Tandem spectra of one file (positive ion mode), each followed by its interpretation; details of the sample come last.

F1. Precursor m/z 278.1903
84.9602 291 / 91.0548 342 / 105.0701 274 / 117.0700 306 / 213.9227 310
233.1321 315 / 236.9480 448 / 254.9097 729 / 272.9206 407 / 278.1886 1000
Losses from the precursor: C2H7N to 233.1321. By mass alone: 117.0700 C9H9+, 105.0701 C8H9+, 91.0548 C7H7+. Often a marker: 91.0548 (benzyl or tropylium); isomers are possible. It comes off at 0.4 min.

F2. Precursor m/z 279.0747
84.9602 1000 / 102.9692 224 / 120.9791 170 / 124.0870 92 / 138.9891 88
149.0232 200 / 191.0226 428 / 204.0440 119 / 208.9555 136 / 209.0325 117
Losses from the precursor: C2H5NO2 to 204.0440. By mass alone: 124.0870 C6H10N3+. It comes off at 0.8 min.

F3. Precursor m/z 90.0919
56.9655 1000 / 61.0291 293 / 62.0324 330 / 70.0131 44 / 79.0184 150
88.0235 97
Unknown. It comes off at 1.4 min.

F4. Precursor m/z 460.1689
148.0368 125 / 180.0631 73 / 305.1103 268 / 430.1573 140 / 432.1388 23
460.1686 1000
Unknown. It comes off at 4.8 min.

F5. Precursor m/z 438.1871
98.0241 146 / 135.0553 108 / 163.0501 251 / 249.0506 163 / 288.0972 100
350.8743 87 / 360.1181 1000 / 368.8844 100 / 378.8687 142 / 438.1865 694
By mass alone: 98.0241 C4H4NO2+. Tentative formulas, best first: C20H28N3O8+, score 0.38. It comes off at 4.9 min.

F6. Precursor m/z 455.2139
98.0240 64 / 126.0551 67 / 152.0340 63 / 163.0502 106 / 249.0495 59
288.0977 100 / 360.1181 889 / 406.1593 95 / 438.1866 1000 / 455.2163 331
By mass alone: 126.0551 C6H8NO2+, 98.0240 C4H4NO2+. It comes off at 4.9 min.

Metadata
MS platform: Q Exactive Plus
Method: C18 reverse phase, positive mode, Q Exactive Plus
Run type: pooled QC
Dataset: Universtiy of Oklahoma USA soils 2019
